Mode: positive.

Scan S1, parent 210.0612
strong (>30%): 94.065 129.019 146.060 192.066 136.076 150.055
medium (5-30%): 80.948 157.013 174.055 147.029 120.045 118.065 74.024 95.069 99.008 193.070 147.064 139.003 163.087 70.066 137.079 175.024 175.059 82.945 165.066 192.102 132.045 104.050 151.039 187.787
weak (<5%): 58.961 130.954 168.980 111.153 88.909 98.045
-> C6H12NO7+; most likely C6H8O7 as [M+NH4]+. No structure assigned. Elutes at 28 s.

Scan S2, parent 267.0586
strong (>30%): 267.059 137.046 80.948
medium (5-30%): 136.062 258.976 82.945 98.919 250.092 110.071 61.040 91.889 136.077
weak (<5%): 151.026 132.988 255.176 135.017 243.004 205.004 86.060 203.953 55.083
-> Losses from the precursor: C5H8O4 to 135.017. Fragments with one fitting formula: 137.046 C5H5N4O+, 136.062 C5H6N5+, 86.060 C4H8NO+. Often a marker: 136.062 (protonated adenine); isomers are possible. No formula scored well. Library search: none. Elutes at 19 s.

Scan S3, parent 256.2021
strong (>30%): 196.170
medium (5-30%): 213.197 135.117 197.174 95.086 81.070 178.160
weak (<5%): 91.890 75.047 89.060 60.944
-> Losses from the precursor: HNCO to 213.197. Formula candidates: C13H26N3O2+ (score 0.81, explains 75%). The first would be C13H25N3O2 as [M+H]+. If C13H26N3O2+: fragments: 213.197 C12H25N2O+, 196.170 C12H22NO+, 178.160 C12H20N+, 135.117 C10H15+, 95.086 C7H11+, 81.070 C6H9+. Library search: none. Elutes at 180 s.

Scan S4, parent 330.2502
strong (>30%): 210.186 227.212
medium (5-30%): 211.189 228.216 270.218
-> No formula scored well. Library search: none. Elutes at 193 s.

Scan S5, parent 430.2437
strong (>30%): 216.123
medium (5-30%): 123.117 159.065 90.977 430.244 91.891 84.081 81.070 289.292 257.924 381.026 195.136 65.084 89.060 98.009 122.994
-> C21H36NO8+; most likely C21H35NO8 as [M+H]+. No structure assigned. A better scan would help confirm this. (p = 0.74). Elutes at 172 s.
Fragment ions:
- 81.070 C6H9+
- 84.081 C5H10N+
- 89.060 C4H9O2+
- 122.994 C2H3O6+
- 123.117 C9H15+
- 159.065 C7H11O4+
- 216.123 C10H18NO4+
- 430.244 C21H36NO8+ (precursor)
Chance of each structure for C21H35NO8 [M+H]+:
- COC(=O)CCC(=O)OCCN1C(C)(C)CC(OC(=O)CCC(=O)OC)CC1(C)C (0.19)
- CC1(C)CC(OC(=O)CCCC(=O)O)CC(C)(C)N1CCOC(=O)CCCC(=O)O (in silico) (0.05)
- other (0.76)

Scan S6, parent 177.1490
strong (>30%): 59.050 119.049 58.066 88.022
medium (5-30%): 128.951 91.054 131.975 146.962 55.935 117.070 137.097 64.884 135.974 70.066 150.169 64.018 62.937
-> Best ion formula, uncertain: C9H21O3+. A better scan would help confirm this. Some main peaks are unassigned, so the spectrum may be mixed. Elutes at 187 s.

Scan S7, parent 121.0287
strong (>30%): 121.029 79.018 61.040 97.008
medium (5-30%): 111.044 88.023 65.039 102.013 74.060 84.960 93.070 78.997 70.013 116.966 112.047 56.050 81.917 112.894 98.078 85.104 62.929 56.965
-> Best ion formula, uncertain: C7H5O2+. May be an in-source fragment. Elutes at 47 s.

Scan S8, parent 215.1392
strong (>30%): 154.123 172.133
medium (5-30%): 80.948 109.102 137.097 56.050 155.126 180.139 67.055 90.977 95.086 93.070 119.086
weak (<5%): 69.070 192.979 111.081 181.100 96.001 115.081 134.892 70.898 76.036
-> [M+H]+ of C10H18N2O3; best candidate, uncertain: Dethiobiotin, CC1NC(=O)NC1CCCCCC(=O)O. (p = 0.60). Elutes at 152 s.
Fragment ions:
- 56.050 C3H6N+ (loss of C7H13NO3)
- 67.055 C5H7+ (loss of C5H12N2O3)
- 69.070 C5H9+ (loss of C5H10N2O3)
- 93.070 C7H9+ (loss of C3H10N2O3)
- 95.086 C7H11+ (loss of C3H8N2O3)
- 109.102 C8H13+ (loss of C2H6N2O3)
- 111.081 C7H11O+ (loss of C3H8N2O2)
- 119.086 C9H11+ (loss of CH8N2O3)
- 137.097 C9H13O+ (loss of CH6N2O2)
- 154.123 C9H16NO+ (loss of CH3NO2)
- 172.133 C9H18NO2+ (loss of HNCO)
Chance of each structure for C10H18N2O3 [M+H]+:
- Dethiobiotin, CC1NC(=O)NC1CCCCCC(=O)O (0.60)
- 2-[1-[(carbamoylamino)methyl]cyclohexyl]acetic acid, NC(=O)NCC1(CC(=O)O)CCCCC1 (0.10)
- other (0.30)

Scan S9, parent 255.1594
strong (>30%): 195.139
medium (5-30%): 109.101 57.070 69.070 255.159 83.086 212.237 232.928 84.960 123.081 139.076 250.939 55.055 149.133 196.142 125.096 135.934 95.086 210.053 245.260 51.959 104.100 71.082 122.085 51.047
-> Best ion formula, uncertain: C14H23O4+. (p = 0.80). Elutes at 253 s.
Fragment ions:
- 55.055 C4H7+
- 57.070 C4H9+ (loss of C10H14O4)
- 69.070 C5H9+ (loss of C9H14O4)
- 83.086 C6H11+ (loss of C8H12O4)
- 95.086 C7H11+ (loss of C7H12O4)
- 109.101 C8H13+ (loss of C6H10O4)
- 123.081 C8H11O+ (loss of C6H12O3)
- 125.096 C8H13O+ (loss of C6H10O3)
- 139.076 C8H11O2+ (loss of C6H12O2)
- 149.133 C11H17+ (loss of C3H6O4)
- 195.139 C12H19O2+ (loss of C2H4O2)
- 255.159 C14H23O4+ (precursor)

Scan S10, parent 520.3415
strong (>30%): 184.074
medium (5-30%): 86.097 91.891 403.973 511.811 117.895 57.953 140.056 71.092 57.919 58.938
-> Tentatively the lipid LPC 18:2 (C26H50NO7P, [M+H]+). (p = 0.56). Elutes at 302 s.
Fragment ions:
- 86.097 C5H12N+
- 184.074 C5H15NO4P+

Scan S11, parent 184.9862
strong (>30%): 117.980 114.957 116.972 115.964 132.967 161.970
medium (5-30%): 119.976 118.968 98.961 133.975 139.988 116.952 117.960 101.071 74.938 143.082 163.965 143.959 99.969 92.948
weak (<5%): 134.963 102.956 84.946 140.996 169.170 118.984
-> Reads as inorganic or metal-containing ion. (p = 0.80). Elutes at 403 s.

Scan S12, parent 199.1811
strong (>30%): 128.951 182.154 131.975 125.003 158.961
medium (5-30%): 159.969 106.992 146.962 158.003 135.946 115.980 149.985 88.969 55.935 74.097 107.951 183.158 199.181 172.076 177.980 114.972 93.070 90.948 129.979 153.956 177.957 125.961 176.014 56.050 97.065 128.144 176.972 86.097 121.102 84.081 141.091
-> Best ion formula, uncertain: C11H23N2O+. The call may need more than this one scan. Some main peaks are unassigned, so the spectrum may be mixed. Elutes at 166 s.

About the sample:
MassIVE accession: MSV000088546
